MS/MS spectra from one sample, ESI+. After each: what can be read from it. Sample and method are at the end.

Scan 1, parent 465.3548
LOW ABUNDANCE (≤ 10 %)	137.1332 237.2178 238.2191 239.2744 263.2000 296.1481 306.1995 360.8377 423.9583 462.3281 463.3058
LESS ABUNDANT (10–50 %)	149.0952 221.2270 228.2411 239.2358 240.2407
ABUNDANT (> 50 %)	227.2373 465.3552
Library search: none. Candidate ion formulas, none certain: C28H49O5+ (score 0.23, explains 52%). Fragments with one fitting formula: 137.1332 C10H17+. Elutes at 9.7 min.

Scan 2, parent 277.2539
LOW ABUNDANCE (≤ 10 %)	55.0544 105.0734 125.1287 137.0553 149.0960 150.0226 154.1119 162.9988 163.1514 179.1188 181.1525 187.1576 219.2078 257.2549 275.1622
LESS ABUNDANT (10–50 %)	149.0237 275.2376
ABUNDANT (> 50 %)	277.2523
Tentative composition C19H33O+. A better scan would help confirm this. Elutes at 9.7 min.

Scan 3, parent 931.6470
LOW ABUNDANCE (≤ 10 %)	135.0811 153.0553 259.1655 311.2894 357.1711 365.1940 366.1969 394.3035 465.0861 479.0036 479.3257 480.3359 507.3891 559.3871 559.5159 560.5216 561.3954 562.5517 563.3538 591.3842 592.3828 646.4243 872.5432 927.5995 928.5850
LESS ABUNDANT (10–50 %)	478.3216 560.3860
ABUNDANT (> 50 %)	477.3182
Tentative composition C52H92NaO12+. Elutes at 10.3 min.
Assigned peaks: 561.3954 C28H58NaO9+ | 259.1655 C15H24NaO2+

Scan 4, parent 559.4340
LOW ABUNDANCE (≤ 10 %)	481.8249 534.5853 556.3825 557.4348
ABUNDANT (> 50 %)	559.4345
Tentative composition C35H59O5+. Elutes at 11.1 min.

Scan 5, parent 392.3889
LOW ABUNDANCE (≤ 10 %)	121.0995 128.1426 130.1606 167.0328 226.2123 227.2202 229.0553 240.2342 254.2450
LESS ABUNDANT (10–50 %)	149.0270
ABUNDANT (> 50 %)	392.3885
C26H50NO+; most likely C26H49NO as [M+H]+. No structure assigned. Elutes at 11.1 min.

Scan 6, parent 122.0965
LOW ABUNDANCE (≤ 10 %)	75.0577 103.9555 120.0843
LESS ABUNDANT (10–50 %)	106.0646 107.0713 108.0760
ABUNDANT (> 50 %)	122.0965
Tentative composition C8H12N+. A better scan would help confirm this. Elutes at 11.4 min.

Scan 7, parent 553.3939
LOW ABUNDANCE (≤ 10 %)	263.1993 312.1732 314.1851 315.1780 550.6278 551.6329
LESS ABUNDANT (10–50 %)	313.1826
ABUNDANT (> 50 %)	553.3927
C30H58NaO5S+; most likely C30H58O5S as [M+Na]+. No structure assigned. Elutes at 11.5 min.
Candidates for C30H58O5S [M+Na]+, with the chance of each: Didodecyl 3,3'-sulphinylbispropionate, CCCCCCCCCCCCOC(=O)CC[S+]([O-])CCC(=O)OCCCCCCCCCCCC 0.37 | none of these 0.63

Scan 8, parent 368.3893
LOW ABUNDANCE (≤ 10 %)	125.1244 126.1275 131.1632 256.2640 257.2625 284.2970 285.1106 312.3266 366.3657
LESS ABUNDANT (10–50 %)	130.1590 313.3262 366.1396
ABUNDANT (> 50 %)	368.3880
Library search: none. No formula scored well. Mass differences fit C4H8 to 312.3266. Fragments with one fitting formula: 130.1590 C8H20N+, 126.1275 C8H16N+. Elutes at 11.6 min.

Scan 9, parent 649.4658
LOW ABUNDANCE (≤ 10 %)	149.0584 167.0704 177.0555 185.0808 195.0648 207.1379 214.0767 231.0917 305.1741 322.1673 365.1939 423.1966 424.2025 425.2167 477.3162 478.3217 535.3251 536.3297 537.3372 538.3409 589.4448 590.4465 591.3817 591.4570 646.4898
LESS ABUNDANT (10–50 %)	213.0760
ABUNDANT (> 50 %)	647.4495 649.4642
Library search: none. Candidate ion formulas, none certain: C36H66NaO8+ (score 0.24, explains 89%). Elutes at 11.6 min.

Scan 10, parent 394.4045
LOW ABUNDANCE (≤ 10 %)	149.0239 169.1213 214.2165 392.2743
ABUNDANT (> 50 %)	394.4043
Tentative composition C26H52NO+. Elutes at 11.6 min.

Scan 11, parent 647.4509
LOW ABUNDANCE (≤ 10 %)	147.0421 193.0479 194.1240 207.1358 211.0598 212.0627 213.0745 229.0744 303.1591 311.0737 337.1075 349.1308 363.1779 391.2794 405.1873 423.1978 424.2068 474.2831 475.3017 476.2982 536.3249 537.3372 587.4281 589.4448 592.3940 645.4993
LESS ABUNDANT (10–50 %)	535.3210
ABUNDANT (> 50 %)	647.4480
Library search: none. Candidate ion formulas, none certain: C36H64NaO8+ (score 0.08, explains 81%). Mass differences fit C2H4O2 to 587.4281. Elutes at 11.7 min.

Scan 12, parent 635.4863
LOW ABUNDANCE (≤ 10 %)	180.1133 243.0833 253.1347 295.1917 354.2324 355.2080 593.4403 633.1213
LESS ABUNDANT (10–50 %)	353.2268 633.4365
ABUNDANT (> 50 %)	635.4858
Tentative composition C36H68NaO7+. A better scan would help confirm this. Elutes at 12.0 min.

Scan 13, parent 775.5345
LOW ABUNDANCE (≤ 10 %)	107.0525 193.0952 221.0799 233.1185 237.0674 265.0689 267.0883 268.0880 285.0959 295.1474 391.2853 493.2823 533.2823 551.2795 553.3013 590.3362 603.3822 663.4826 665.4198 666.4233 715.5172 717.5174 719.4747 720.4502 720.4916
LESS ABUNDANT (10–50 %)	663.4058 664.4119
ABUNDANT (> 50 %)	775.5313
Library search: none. No formula scored well. Mass differences fit C4H8 to 719.4747, C2H4O2 to 715.5172. Elutes at 12.1 min.

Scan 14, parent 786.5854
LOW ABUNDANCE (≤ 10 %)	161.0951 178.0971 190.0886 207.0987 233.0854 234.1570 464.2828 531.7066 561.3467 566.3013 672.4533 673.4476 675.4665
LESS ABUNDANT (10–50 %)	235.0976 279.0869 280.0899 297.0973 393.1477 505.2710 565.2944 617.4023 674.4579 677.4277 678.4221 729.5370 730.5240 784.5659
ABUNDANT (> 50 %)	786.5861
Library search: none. No formula scored well. Mass differences fit C4H8 to 730.5240. Elutes at 12.3 min.

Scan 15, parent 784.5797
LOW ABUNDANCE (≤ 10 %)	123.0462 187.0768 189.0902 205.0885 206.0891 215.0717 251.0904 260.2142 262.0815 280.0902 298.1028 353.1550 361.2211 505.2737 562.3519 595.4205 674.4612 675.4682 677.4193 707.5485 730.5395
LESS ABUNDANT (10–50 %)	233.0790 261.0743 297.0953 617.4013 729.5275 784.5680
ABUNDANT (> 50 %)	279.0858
Tentative composition C44H83NO8P+. A better scan would help confirm this. Elutes at 12.5 min.

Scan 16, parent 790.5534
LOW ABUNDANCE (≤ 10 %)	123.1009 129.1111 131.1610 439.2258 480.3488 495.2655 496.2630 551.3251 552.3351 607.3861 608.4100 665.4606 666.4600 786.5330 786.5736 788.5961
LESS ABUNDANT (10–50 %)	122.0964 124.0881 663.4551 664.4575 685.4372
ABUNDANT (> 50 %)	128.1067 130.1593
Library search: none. No formula scored well. Fragments with one fitting formula: 130.1593 C8H20N+, 122.0964 C8H12N+. Elutes at 12.8 min.

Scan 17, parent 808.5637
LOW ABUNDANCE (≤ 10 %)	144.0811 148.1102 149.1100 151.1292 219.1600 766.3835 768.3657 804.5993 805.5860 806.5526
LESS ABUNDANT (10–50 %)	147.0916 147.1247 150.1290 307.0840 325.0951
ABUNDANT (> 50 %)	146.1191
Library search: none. No formula scored well. Fragments with one fitting formula: 150.1290 C10H16N+, 147.0916 C9H11N2+, 146.1191 C7H16NO2+, 144.0811 C10H10N+. Elutes at 12.8 min.

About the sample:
Organism or sample type: Tunicata
Mass spectrometer: Bruker Maxis qTOF
Preparation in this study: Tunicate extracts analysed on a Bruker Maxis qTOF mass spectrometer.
Sample: method: Bruker Maxis qTOF; material: tunicate extract; setting: South Africa marine collection
Study: South African Tunicate Collection
